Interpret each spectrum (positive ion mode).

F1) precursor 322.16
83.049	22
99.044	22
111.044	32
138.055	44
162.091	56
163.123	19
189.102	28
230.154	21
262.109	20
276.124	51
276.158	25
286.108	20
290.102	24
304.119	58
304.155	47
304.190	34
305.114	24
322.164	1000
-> Reads as calcium adduct ion (CaC12H30N2O3S+). Retention time: 3.0 min.

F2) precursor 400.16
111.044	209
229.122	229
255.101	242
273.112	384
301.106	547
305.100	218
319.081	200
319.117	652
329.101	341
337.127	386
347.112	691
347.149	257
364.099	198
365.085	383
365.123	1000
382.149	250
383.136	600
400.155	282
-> Small ions: 111.044 C6H7O2+. Retention time: 3.0 min.

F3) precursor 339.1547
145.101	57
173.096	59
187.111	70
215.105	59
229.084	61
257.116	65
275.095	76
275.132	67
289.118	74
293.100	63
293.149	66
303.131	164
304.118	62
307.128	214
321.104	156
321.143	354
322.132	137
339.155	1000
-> No confident match or formula. Retention time: 3.1 min.

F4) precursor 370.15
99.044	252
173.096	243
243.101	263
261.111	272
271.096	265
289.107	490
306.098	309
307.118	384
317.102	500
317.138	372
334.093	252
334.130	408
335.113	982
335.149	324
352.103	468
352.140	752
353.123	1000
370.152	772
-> Small ions: 99.044 C5H7O2+. Retention time: 3.1 min.

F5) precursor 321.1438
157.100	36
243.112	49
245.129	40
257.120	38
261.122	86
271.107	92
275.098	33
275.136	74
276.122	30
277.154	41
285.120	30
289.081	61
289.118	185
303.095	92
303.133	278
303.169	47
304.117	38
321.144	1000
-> Small ions: 157.100 C12H13+. Retention time: 3.1 min.

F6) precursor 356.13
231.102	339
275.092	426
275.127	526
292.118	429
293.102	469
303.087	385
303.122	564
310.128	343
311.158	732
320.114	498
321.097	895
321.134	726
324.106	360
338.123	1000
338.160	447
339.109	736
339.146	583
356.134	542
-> Unassigned. Retention time: 3.2 min.

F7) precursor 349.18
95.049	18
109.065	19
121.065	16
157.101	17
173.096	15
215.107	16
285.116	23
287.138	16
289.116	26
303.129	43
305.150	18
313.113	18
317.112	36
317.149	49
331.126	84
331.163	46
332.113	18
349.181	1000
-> Small ions: 157.101 C12H13+, 121.065 C8H9O+, 109.065 C7H9O+, 95.049 C6H7O+. Retention time: 3.2 min.

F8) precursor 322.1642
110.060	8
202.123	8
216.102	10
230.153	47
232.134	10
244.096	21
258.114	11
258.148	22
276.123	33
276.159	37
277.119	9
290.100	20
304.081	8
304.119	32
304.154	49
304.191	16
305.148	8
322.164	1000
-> Small ions: 110.060 C6H8NO+. Retention time: 3.3 min.

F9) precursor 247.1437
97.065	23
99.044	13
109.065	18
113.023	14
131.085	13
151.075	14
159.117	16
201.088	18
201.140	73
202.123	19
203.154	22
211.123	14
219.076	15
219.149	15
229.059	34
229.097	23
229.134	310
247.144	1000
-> Small ions: 109.065 C7H9O+, 97.065 C6H9O+. Retention time: 3.3 min.

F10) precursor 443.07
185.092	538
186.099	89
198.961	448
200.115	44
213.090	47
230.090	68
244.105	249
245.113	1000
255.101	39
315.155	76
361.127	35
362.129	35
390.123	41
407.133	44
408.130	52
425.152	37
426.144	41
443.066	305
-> Not annotated. Retention time: 3.3 min.

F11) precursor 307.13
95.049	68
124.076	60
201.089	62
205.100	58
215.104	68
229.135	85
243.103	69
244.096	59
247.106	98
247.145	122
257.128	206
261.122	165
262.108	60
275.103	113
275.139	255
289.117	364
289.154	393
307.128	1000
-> Small ions: 124.076 C7H10NO+, 95.049 C6H7O+. Retention time: 3.3 min.

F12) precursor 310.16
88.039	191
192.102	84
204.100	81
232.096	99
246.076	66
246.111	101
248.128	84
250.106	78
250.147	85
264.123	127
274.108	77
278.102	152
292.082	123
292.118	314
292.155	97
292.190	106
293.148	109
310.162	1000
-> Small ions: 88.039 C3H6NO2+. Retention time: 3.4 min.

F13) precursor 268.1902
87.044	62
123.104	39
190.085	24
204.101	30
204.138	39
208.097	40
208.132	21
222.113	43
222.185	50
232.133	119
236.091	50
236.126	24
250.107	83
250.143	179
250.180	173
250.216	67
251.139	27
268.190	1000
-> Small ions: 87.044 C4H7O2+. Retention time: 3.4 min.

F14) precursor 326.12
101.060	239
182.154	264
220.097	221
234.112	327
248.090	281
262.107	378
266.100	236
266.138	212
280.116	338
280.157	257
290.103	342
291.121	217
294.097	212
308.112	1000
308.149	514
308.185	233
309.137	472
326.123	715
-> Reads as calcium adduct ion (CaC13H24N3O2S+). Retention time: 3.5 min.

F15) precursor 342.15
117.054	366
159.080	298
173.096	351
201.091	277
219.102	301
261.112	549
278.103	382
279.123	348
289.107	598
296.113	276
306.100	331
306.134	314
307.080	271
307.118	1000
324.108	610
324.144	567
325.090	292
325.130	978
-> Small ions: 117.054 C5H9O3+. Retention time: 3.5 min.

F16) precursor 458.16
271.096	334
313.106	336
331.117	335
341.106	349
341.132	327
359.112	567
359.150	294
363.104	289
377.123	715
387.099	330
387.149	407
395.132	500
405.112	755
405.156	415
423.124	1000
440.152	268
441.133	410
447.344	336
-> Likely metal adduct ion. Retention time: 3.5 min.

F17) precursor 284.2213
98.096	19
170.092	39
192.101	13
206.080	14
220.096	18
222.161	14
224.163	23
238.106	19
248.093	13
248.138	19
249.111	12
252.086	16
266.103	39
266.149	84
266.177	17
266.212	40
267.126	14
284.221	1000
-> Small ions: 98.096 C6H12N+. Retention time: 3.5 min.

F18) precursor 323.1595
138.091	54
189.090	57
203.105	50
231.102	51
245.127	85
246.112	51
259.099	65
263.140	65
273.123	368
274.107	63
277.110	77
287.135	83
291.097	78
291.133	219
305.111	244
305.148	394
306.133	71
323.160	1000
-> Small ions: 138.091 C8H12NO+. Retention time: 3.6 min.

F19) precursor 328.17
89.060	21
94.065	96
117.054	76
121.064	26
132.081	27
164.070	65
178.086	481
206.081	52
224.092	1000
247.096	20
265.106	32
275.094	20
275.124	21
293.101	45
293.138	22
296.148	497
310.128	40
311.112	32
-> Small ions: 117.054 C5H9O3+, 94.065 C6H8N+. Retention time: 3.6 min.

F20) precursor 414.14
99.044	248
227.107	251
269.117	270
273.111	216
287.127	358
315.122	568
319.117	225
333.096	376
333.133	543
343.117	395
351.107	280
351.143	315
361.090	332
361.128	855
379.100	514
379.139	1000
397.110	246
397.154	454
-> Small ions: 99.044 C5H7O2+. Retention time: 3.6 min.

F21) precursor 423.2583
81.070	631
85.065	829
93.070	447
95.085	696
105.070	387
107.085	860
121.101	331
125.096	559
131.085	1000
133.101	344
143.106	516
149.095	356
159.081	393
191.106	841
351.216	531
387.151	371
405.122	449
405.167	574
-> Small ions: 143.106 C8H15O2+, 131.085 C10H11+, 125.096 C8H13O+, 121.101 C9H13+, 107.085 C8H11+, 105.070 C8H9+, 95.085 C7H11+, 93.070 C7H9+, 85.065 C5H9O+, 81.070 C6H9+. Retention time: 3.6 min.

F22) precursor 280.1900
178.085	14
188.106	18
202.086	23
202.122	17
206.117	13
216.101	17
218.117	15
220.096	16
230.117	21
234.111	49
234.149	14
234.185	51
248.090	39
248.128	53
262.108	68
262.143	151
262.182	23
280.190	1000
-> Not annotated. Retention time: 3.7 min.

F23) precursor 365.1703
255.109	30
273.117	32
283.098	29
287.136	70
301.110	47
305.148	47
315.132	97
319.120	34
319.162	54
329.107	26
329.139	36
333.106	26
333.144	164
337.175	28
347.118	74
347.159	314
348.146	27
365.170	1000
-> Not annotated. Retention time: 3.7 min.

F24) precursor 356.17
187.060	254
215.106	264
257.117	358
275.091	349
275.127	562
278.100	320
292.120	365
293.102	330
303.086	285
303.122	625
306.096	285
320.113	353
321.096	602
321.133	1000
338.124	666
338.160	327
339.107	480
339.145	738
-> Unassigned. Retention time: 3.7 min.

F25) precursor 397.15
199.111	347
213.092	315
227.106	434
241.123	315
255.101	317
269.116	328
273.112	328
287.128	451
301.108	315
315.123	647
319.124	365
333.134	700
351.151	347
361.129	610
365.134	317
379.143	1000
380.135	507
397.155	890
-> No confident match or formula. Retention time: 3.7 min.
